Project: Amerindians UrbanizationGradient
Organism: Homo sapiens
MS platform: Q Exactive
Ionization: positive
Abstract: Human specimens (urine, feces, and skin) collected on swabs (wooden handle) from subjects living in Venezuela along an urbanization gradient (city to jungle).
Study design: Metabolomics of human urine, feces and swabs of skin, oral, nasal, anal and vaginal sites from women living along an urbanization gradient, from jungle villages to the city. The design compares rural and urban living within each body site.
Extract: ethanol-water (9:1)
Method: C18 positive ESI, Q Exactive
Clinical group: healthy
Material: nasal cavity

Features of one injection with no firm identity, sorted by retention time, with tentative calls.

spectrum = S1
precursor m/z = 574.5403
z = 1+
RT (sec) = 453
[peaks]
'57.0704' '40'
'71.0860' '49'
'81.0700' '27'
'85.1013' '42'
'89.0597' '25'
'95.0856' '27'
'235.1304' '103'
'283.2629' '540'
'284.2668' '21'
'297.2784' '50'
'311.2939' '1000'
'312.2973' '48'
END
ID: Best ion formula, uncertain: C34H72NO5+. This ion alone may not settle the call. Confidence 0.74.
Peak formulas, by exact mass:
  71.0860 = C5H11+
  85.1013 = C6H13+
  283.2629 = C18H35O2+
  297.2784 = C19H37O2+
  311.2939 = C20H39O2+

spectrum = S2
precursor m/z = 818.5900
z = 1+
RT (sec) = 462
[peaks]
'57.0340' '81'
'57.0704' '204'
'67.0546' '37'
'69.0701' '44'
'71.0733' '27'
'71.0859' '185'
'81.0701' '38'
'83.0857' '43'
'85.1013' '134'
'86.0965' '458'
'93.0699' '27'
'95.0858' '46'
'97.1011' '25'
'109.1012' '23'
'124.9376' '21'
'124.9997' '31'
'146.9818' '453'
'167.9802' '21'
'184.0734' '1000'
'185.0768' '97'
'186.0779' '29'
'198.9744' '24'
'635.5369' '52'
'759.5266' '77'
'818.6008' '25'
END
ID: A weak lead: PC 36:2;O2, C44H84NO10P, [M+H]+. Confidence 0.61.
Peak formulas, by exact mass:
  57.0340 = C3H5O+
  57.0704 = C4H9+
  69.0701 = C5H9+
  71.0859 = C5H11+
  83.0857 = C6H11+
  85.1013 = C6H13+
  86.0965 = C5H12N+
  95.0858 = C7H11+
  184.0734 = C5H15NO4P+
  635.5369 = C36H76O6P+ (loss of C8H9NO4)
  818.6008 = precursor

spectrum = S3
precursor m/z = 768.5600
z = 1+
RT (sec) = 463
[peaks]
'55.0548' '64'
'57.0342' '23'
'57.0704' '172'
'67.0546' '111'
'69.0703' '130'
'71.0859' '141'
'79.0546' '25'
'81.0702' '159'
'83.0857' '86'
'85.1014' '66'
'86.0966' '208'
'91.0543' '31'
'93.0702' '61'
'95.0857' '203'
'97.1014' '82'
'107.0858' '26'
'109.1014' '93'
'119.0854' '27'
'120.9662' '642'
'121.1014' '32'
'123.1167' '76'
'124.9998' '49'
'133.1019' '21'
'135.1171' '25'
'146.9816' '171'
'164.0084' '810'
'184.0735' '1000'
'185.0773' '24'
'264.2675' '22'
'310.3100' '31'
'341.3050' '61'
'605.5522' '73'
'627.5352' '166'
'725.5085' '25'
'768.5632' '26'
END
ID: By mass alone: 123.1167 C9H15+, 109.1014 C8H13+, 97.1014 C7H13+, 95.0857 C7H11+, 93.0702 C7H9+, 86.0966 C5H12N+, 85.1014 C6H13+, 83.0857 C6H11+, 81.0702 C6H9+, 71.0859 C5H11+, 69.0703 C5H9+, 67.0546 C5H7+, 57.0704 C4H9+, 55.0548 C4H7+.

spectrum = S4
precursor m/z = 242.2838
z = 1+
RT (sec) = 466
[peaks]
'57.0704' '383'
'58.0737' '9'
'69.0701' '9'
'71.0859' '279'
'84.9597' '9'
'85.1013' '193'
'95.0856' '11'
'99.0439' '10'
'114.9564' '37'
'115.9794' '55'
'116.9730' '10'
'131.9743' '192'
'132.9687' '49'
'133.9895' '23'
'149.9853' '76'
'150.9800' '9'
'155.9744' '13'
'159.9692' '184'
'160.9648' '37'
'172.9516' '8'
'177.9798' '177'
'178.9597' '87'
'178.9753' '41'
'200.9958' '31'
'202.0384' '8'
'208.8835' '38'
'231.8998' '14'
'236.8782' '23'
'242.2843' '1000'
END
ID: Composition C16H36N+; not identified further. This scan alone may not settle the call.
